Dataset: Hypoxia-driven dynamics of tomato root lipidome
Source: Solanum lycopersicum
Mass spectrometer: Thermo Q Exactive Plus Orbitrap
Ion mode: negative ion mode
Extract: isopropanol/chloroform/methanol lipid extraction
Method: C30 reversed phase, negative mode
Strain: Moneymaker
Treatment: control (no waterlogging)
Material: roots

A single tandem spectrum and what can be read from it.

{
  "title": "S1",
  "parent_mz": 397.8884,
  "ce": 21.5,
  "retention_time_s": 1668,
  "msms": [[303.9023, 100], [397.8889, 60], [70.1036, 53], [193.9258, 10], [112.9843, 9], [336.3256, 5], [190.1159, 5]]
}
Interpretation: Reads as inorganic or metal-containing ion. Confidence 0.80.
